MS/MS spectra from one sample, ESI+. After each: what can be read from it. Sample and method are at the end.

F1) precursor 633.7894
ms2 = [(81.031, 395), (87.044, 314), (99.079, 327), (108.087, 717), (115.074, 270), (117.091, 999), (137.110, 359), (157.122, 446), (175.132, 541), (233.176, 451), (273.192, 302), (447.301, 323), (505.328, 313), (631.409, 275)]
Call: Fragments with one fitting formula: 157.122 C9H17O2+, 117.091 C6H13O2+, 87.044 C4H7O2+. tR 9.8 min.

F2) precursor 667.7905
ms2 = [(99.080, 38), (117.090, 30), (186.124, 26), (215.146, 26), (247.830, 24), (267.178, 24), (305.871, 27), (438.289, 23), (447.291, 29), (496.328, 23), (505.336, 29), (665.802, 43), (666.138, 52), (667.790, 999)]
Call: Reads as inorganic or metal-containing ion. This scan alone may not settle the call. tR 10.0 min.

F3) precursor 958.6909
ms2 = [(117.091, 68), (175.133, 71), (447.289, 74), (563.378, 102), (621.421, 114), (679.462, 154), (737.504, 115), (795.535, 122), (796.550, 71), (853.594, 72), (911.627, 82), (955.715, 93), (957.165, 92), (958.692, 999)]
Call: Fragments with one fitting formula: 117.091 C6H13O2+. tR 9.7 min.

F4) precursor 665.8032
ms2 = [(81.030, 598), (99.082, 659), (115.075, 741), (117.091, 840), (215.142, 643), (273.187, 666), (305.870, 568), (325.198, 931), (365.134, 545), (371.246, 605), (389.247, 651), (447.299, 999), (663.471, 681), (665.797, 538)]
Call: Reads as inorganic or metal-containing ion. This scan alone may not settle the call. tR 9.9 min.

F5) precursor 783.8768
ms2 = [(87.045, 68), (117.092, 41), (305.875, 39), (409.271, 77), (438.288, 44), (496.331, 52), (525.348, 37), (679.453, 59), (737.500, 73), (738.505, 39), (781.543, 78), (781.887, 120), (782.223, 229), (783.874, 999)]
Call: Fragments with one fitting formula: 117.092 C6H13O2+. tR 9.7 min.

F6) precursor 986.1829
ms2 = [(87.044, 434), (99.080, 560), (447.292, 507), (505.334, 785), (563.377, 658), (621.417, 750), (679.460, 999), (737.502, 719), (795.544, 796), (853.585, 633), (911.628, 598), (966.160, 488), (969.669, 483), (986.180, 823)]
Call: Fragments with one fitting formula: 87.044 C4H7O2+. tR 10.1 min.

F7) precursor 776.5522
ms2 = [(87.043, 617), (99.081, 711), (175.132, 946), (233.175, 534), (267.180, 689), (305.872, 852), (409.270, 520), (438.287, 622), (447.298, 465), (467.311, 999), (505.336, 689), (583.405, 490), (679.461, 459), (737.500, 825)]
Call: Fragments with one fitting formula: 99.081 C6H11O+, 87.043 C4H7O2+. tR 9.9 min.

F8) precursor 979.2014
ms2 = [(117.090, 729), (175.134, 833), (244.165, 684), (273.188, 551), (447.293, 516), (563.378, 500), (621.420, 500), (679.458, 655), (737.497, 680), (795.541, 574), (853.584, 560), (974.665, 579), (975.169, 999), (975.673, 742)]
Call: No annotation. tR 10.0 min.

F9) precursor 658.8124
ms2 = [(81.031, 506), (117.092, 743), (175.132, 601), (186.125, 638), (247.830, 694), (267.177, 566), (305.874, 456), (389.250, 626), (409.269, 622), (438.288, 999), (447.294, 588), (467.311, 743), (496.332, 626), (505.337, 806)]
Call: Fragments with one fitting formula: 117.092 C6H13O2+. tR 10.0 min.

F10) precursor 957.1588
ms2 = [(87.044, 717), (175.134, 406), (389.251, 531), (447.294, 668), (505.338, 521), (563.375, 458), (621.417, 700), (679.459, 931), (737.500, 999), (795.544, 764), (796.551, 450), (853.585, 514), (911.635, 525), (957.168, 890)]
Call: Fragments with one fitting formula: 87.044 C4H7O2+. tR 9.9 min.

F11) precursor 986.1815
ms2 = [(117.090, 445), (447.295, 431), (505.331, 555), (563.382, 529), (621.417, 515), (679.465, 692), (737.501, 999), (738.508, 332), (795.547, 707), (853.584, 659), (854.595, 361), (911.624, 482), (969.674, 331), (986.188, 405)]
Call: Unassigned. tR 10.0 min.

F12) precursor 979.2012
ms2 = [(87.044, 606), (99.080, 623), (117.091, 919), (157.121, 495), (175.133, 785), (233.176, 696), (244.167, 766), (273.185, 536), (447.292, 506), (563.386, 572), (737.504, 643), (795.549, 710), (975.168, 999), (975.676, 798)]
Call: Fragments with one fitting formula: 117.091 C6H13O2+, 87.044 C4H7O2+. tR 10.0 min.

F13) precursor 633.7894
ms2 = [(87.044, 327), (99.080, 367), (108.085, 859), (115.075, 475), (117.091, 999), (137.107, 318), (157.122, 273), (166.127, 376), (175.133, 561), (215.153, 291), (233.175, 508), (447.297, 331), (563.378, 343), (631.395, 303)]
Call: Fragments with one fitting formula: 137.107 C8H13N2+, 117.091 C6H13O2+, 87.044 C4H7O2+. tR 9.8 min.

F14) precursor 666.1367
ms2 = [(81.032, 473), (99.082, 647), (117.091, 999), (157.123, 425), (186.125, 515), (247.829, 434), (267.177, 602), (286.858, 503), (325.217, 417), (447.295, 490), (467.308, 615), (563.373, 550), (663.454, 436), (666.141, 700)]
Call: Reads as inorganic or metal-containing ion. This scan alone may not settle the call. tR 9.9 min.

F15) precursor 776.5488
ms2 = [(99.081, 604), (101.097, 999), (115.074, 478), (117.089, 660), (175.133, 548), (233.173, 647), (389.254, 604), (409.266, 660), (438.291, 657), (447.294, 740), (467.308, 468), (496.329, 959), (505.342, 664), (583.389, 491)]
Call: Fragments with one fitting formula: 101.097 C6H13O+, 99.081 C6H11O+. tR 9.8 min.

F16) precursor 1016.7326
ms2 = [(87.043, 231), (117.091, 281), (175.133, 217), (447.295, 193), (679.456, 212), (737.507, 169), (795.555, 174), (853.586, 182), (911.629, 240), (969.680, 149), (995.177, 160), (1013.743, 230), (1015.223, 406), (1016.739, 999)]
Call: Fragments with one fitting formula: 117.091 C6H13O2+. tR 10.2 min.

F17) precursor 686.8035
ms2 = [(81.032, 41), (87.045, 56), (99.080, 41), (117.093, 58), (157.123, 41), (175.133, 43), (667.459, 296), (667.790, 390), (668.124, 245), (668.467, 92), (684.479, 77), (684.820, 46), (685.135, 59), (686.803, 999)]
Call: Fragments with one fitting formula: 157.123 C9H17O2+, 87.045 C4H7O2+. tR 10.1 min.

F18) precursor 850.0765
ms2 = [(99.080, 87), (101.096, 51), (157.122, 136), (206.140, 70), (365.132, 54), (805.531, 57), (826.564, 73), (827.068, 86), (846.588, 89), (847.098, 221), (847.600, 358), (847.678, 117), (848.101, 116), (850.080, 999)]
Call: Fragments with one fitting formula: 101.096 C6H13O+. tR 9.8 min.

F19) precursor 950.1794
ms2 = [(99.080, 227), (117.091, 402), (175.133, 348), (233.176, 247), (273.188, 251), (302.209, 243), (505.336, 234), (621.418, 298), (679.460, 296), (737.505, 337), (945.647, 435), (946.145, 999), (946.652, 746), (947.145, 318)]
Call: Fragments with one fitting formula: 117.091 C6H13O2+. tR 9.7 min.

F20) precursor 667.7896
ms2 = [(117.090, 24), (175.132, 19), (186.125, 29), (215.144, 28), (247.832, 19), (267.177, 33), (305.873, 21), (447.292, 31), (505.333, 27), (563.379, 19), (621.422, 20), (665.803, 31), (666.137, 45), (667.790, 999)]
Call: Reads as inorganic or metal-containing ion. This scan alone may not settle the call. tR 10.0 min.

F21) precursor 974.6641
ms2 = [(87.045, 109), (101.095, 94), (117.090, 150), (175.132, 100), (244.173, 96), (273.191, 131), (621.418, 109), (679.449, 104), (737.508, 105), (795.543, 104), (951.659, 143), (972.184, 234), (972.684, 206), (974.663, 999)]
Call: Fragments with one fitting formula: 87.045 C4H7O2+. tR 9.9 min.

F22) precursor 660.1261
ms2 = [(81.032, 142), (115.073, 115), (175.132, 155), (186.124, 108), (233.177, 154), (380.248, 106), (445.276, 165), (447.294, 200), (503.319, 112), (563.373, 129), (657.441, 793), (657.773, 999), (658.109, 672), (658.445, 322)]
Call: Unknown. tR 9.9 min.

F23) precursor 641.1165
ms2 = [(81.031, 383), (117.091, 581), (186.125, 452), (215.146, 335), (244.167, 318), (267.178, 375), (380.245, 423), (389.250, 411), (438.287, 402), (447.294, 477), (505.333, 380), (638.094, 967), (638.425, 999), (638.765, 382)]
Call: Best ion formula, uncertain: C30H25O16+. This scan alone may not settle the call. Some main peaks are unassigned, so the spectrum may be mixed. tR 9.7 min.

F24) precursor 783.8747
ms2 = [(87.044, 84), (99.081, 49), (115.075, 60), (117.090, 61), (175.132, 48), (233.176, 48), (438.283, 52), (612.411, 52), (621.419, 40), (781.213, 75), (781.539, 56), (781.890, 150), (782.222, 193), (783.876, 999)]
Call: Fragments with one fitting formula: 115.075 C6H11O2+, 87.044 C4H7O2+. tR 9.7 min.

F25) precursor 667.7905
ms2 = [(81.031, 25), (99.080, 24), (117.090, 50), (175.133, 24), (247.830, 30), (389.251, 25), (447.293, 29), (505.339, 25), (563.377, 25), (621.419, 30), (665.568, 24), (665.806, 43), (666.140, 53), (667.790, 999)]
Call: Reads as inorganic or metal-containing ion. This scan alone may not settle the call. tR 10.0 min.

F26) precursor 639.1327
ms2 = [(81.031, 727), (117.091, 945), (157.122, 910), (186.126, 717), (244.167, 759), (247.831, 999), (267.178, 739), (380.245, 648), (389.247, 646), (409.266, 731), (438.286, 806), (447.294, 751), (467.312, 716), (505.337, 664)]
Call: Fragments with one fitting formula: 157.122 C9H17O2+, 117.091 C6H13O2+. tR 9.8 min.

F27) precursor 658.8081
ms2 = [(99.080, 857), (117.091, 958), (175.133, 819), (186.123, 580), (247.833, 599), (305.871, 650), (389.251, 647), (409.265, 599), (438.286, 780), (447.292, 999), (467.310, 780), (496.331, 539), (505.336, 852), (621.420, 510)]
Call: Fragments with one fitting formula: 117.091 C6H13O2+, 99.080 C6H11O+. tR 10.0 min.

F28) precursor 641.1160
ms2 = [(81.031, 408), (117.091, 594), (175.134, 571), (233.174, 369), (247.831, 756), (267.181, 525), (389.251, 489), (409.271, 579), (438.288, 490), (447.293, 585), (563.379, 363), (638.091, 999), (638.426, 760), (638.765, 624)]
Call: Best ion formula, uncertain: C30H25O16+. This scan alone may not settle the call. Some main peaks are unassigned, so the spectrum may be mixed. tR 9.7 min.

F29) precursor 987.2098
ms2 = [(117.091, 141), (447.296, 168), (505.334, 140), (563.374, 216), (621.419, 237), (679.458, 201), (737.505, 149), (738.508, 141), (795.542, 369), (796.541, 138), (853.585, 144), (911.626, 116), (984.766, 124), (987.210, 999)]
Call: Fragments with one fitting formula: 117.091 C6H13O2+. tR 10.0 min.

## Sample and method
Organism or sample type: Homo sapiens
Acquired on: maXis
Material: feces
Dataset: Danone fermentation study
